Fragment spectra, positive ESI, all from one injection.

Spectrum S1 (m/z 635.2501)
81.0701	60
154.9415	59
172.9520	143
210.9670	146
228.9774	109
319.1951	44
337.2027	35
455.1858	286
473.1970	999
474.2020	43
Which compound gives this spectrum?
Losses from the precursor: C6H10O5 to 473.1970, C6H12O6 to 455.1858. Small ions: 81.0701 C6H9+. Formula: undetermined. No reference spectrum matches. Elutes at 5.9 min.

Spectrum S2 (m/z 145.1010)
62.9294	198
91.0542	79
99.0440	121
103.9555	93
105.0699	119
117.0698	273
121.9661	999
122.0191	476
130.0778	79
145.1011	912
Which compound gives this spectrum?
Ion formula probably C11H13+. May be an in-source fragment. Some main peaks are unassigned, so the spectrum may be mixed. Elutes at 5.9 min.

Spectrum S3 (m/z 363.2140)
81.0701	79 C6H9+
105.0698	45 C8H9+
107.0856	45 C8H11+
119.0858	42 C9H11+
131.0860	46 C10H11+
193.0830	66 C9H14NaO3+
226.0209	143
345.2070	44
345.2462	46
363.2141	999 C19H32NaO5+ precursor
Annotation?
Ion formula probably C19H32NaO5+. Elutes at 5.9 min.

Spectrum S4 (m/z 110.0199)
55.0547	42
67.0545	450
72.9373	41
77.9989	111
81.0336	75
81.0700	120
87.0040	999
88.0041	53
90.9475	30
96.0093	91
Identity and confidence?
Formula: undetermined. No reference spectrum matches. Elutes at 6.1 min.

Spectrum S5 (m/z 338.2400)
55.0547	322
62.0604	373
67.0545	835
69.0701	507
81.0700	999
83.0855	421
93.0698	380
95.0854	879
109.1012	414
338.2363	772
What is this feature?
Small ions: 109.1012 C8H13+, 95.0854 C7H11+, 93.0698 C7H9+, 83.0855 C6H11+, 81.0700 C6H9+, 69.0701 C5H9+, 67.0545 C5H7+, 62.0604 C2H8NO+, 55.0547 C4H7+. Formula: undetermined. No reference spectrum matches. Elutes at 5.8 min.

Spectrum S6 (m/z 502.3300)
67.0546	71 C5H7+
71.0732	104
81.0701	92 C6H9+
86.0965	999 C5H12N+
95.0856	87 C7H11+
124.9998	211 C2H6O4P+
163.0155	312 C5H8O4P+
184.0732	112 C5H15NO4P+
443.2543	74 C23H40O6P+ loss of C3H9N
502.3291	678 C26H49NO6P+ precursor
What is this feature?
Likely formula C26H48NO6P ([M+H]+, ion C26H49NO6P+). Likely class: Glycerophospholipids. Elutes at 6.0 min.

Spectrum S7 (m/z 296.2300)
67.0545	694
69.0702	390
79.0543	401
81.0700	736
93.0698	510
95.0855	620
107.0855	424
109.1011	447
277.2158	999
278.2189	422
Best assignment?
Tentatively the lipid FA 18:3;O (C18H30O3, [M+H]+). The selected precursor is its M+1 isotope peak. Elutes at 5.9 min.

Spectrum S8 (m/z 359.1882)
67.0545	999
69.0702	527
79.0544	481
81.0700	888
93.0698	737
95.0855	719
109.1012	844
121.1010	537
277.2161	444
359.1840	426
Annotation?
Small ions: 121.1010 C9H13+, 109.1012 C8H13+, 95.0855 C7H11+, 93.0698 C7H9+, 81.0700 C6H9+, 79.0544 C6H7+, 69.0702 C5H9+, 67.0545 C5H7+. Ranked ion formulas (unconfirmed): C18H31O5S+ (score 0.40, explains 100%); C21H28ClN2O+ (score 0.16, explains 95%). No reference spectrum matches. Elutes at 5.9 min.

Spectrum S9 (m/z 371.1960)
57.0703	127 C4H9+
81.0699	279 C6H9+
93.0700	89 C7H9+
95.0854	126 C7H11+
97.1011	330 C7H13+
107.0855	113 C8H11+
109.1009	194 C8H13+
125.0960	96 C8H13O+
335.2198	999 C18H32NaO4+ loss of HCl
371.1948	518 C18H33ClNaO4+ precursor
Annotation?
Likely formula C18H33ClO4 ([M+Na]+, ion C18H33ClNaO4+). Elutes at 5.9 min.
Possible structures for C18H33ClO4 [M+Na]+ (probability): CCCCCC(O)C(Cl)C=CC(O)CCCCCCCC(=O)O (in silico): 5%; CCCCCC(O)C=CC(Cl)C(O)CCCCCCCC(=O)O (in silico): 3%; CCCCCC(Cl)C(O)C=CC(O)CCCCCCCC(=O)O (in silico): 3%; something else: 89%

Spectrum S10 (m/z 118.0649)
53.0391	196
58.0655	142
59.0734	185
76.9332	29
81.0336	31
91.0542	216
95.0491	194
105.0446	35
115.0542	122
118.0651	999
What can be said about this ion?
Ion formula probably C8H8N+. Elutes at 6.0 min.

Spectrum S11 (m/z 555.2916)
57.0703	167 C4H9+
71.0857	144 C5H11+
81.0700	108 C6H9+
83.0856	88 C6H11+
85.1012	99 C6H13+
95.0854	175 C7H11+
98.9841	277 H4O4P+
109.1011	98 C8H13+
155.0103	999 C3H8O5P+
313.2730	529 C19H37O3+
Which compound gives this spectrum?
Probably LPI 16:0, C25H49O12P, as [M+H-H2O]+. Elutes at 6.1 min.

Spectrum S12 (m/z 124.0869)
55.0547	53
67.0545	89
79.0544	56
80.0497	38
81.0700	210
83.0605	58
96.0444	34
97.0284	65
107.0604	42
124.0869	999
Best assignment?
Likely formula C6H9N3 ([M+H]+, ion C6H10N3+). Elutes at 5.9 min.

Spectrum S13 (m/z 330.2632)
67.0545	511 C5H7+
69.0701	590 C5H9+
71.0857	717 C5H11+
81.0700	824 C6H9+
93.0698	578 C7H9+
95.0855	890 C7H11+
99.0805	644 C6H11O+
121.1012	999 C9H13+
163.1120	553 C11H15O+
277.2162	577 C18H29O2+ loss of 2 H2O + NH3
Best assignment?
[M+NH4]+ of C18H32O4; a weak lead is CCCCCC1OC1CC1OC1CCCCCCCC(=O)O or something close to it. Elutes at 5.9 min.
Possible structures for C18H32O4 [M+NH4]+ (probability): CCCCCC1OC1CC1OC1CCCCCCCC(=O)O: 41%; something else: 59%

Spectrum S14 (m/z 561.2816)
67.0545	330 C5H7+
81.0336	146 C5H5O+
81.0700	482 C6H9+
93.0698	172 C7H9+
95.0855	514 C7H11+
98.9841	498 H4O4P+
109.1012	268 C8H13+
155.0103	999 C3H8O5P+
263.2366	158 C18H31O+
337.2733	829 C21H37O3+
Annotation?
Tentatively the lipid LPI 18:2 (C27H49O12P, [M+H-2H2O]+). Elutes at 5.8 min.

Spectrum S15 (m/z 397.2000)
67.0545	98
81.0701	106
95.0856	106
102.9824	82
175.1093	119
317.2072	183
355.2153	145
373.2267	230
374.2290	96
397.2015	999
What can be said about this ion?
Ion formula probably C24H29O5+. Another ion of the same compound would help confirm this. Elutes at 5.8 min.

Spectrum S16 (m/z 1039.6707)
60.0812	52 C3H10N+
86.0965	161 C5H12N+
104.1069	999 C5H14NO+
105.1103	25
124.9999	51 C2H6O4P+
184.0732	996 C5H15NO4P+
502.3293	69
520.3389	315
521.3431	37
Annotation?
Ion formula probably C52H101N2O14P2+. Elutes at 6.1 min.

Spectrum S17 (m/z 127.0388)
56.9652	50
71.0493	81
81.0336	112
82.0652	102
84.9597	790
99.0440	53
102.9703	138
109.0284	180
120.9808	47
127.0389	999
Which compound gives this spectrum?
Ion formula probably C6H7O3+. Elutes at 6.1 min.

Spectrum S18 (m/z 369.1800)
67.0545	197 C5H7+
69.0702	77 C5H9+
81.0700	263 C6H9+
95.0856	253 C7H11+
109.1012	122 C8H13+
123.0803	136 C8H11O+
125.0960	150 C8H13O+
151.1114	81 C10H15O+
333.2039	709 C18H30NaO4+ loss of HCl
369.1804	999 C18H31ClNaO4+ precursor
Which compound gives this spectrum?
Likely formula C18H31ClO4 ([M+Na]+, ion C18H31ClNaO4+). A better scan would help confirm this. Elutes at 5.8 min.

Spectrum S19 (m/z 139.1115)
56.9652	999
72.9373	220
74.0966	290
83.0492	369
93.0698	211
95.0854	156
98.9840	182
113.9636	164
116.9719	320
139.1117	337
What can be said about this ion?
Likely formula C9H14O ([M+H]+, ion C9H15O+). Some main peaks are unassigned, so the spectrum may be mixed. Elutes at 5.9 min.

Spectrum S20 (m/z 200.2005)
57.0702	88 C4H9+
74.0967	196 C4H12N+
88.0758	158 C4H10NO+
93.0699	67 C7H9+
95.0854	72 C7H11+
102.0913	140 C5H12NO+ loss of C7H14
131.0854	80
157.1009	90
185.1006	71
200.2007	999 C12H26NO+ precursor
What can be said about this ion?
Likely formula C12H25NO ([M+H]+, ion C12H26NO+). Elutes at 6.0 min.
Possible structures for C12H25NO [M+H]+ (probability): Dodecanamide, CCCCCCCCCCCC(N)=O: 34%; something else: 66%

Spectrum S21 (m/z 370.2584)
67.0545	419 C5H7+
81.0698	594 C6H9+
95.0854	473 C7H11+
121.1008	357 C9H13+
210.1486	849 C12H20NO2+
222.1496	474 C13H20NO2+
277.2145	549
282.1696	854 C15H24NO4+ loss of C5H12O
294.2428	999 C18H32NO2+ loss of C2H4O3
370.2580	940 C20H36NO5+ precursor
Annotation?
Ion formula probably C20H36NO5+. Another ion of the same compound would help confirm this. Elutes at 5.9 min.

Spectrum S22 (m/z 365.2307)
81.0701	87 C6H9+
86.0601	113
93.0700	80 C7H9+
95.0856	69 C7H11+
195.0992	297 C9H16NaO3+
211.0945	216 C9H16NaO4+
249.1107	71 C12H18NaO4+
267.1202	91 C12H20NaO5+ loss of C7H14
302.2217	128
365.2309	999 C19H34NaO5+ precursor
Which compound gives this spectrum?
Ion formula probably C19H34NaO5+. Another ion of the same compound would help confirm this. Elutes at 5.9 min.

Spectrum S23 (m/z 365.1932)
81.0699	193 C6H9+
93.0698	152 C7H9+
95.0854	153 C7H11+
107.0856	124 C8H11+
121.1011	198 C9H13+
135.1166	137 C10H15+
237.1094	236 C11H18NaO4+
249.1094	999 C12H18NaO4+
291.1956	138 C18H27O3+ loss of H3NaO3
365.1922	631 C18H30NaO6+ precursor
What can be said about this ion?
Ion formula probably C18H30NaO6+. Elutes at 5.8 min.

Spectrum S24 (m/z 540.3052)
86.0964	148 C5H12N+
104.1069	999 C5H14NO+
105.1100	23
146.9816	177 C2H5NaO4P+
335.2575	29
481.2320	291 C23H39NaO7P+ loss of C3H9N
482.2355	32
540.3043	45 C26H48NNaO7P+ precursor
Best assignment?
Likely formula C26H48NO7P ([M+Na]+, ion C26H48NNaO7P+). Likely class: Glycerophospholipids. Elutes at 5.7 min.

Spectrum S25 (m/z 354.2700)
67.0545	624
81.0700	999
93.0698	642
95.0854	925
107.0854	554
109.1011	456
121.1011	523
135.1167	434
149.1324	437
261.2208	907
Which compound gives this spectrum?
Small ions: 149.1324 C11H17+, 135.1167 C10H15+, 121.1011 C9H13+, 109.1011 C8H13+, 107.0854 C8H11+, 95.0854 C7H11+, 93.0698 C7H9+, 81.0700 C6H9+, 67.0545 C5H7+. Formula: undetermined. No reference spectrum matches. Elutes at 6.0 min.

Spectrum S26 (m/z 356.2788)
81.0699	315 C6H9+
83.0855	293 C6H11+
95.0855	439 C7H11+
121.1008	282 C9H13+
128.1432	429 C8H18N+
142.1589	831 C9H20N+
296.2575	498 C18H34NO2+ loss of C2H4O2
315.1623	862
333.1731	999
356.2792	906 C20H38NO4+ precursor
Which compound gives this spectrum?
Composition C20H38NO4+; not identified further. Elutes at 6.0 min.

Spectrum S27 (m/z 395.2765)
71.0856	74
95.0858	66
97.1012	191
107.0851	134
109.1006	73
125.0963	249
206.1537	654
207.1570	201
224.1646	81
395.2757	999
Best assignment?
Ion formula probably C21H40NaO5+. Another ion of the same compound would help confirm this. Elutes at 6.0 min.

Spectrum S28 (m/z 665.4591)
109.1015	30 C8H13+
226.1142	28
317.2092	41 C18H30NaO3+
335.2197	213 C18H32NaO4+
336.2238	28
351.2128	34 C18H32NaO5+
353.2300	697 C18H34NaO5+
353.6522	30
355.1858	103
665.4605	999 C36H66NaO9+ precursor
Annotation?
Likely formula C36H66O9 ([M+Na]+, ion C36H66NaO9+). A better scan would help confirm this. Elutes at 5.9 min.

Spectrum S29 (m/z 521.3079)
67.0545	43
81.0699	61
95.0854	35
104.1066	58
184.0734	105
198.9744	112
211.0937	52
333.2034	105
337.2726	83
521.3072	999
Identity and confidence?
Small ions: 104.1066 C5H14NO+, 95.0854 C7H11+, 81.0699 C6H9+, 67.0545 C5H7+. Formula: undetermined. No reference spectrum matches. Elutes at 5.8 min.

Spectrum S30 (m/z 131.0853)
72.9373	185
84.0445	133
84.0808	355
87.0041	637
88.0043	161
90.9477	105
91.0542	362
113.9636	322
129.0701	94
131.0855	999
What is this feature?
Small ions: 129.0701 C10H9+, 91.0542 C7H7+. Formula: undetermined. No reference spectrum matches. Elutes at 5.9 min.

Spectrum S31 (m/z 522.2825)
60.0812	35
86.0964	150 C5H12N+
87.0997	34
88.0393	53 C3H6NO2+
106.0498	31
124.9997	68 C2H6O4P+
184.0732	999 C5H15NO4P+
185.0767	271
186.0776	55
337.2733	51 C21H37O3+
What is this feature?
Probably LPS 18:2, C24H44NO9P, as [M+H]+. A better scan would help confirm this. Elutes at 5.9 min.

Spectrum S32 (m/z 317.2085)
55.0546	43 C4H7+
81.0698	42 C6H9+
95.0855	45 C7H11+
105.0699	44 C8H9+
119.0854	138 C9H11+
133.1010	115 C10H13+
145.1014	39 C11H13+
147.1169	102 C11H15+
175.1479	46 C13H19+
317.2083	999 C18H30NaO3+ precursor
Best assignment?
Ion formula probably C18H30NaO3+. A better scan would help confirm this. Elutes at 6.1 min.

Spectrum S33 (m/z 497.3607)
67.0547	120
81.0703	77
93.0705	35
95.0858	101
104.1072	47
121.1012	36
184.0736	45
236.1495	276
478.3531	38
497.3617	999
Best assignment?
Small ions: 121.1012 C9H13+, 104.1072 C5H14NO+, 95.0858 C7H11+, 93.0705 C7H9+, 81.0703 C6H9+, 67.0547 C5H7+. Formula: undetermined. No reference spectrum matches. Elutes at 6.1 min.

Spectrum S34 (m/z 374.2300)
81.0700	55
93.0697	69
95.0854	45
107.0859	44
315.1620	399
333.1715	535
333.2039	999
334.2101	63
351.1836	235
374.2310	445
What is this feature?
Ion formula probably C20H33NNaO4+. Elutes at 5.9 min.

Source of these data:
Source given for the study: C57BL/6N
MS platform: Q Exactive
Material: control food
Latitude and longitude as deposited: 42.06 N, 87.67 W
Extract: methanol-water (1:1)
Method: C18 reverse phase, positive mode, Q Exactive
Time: pre sleep deprivation
Data set: ONR Primary - Stool
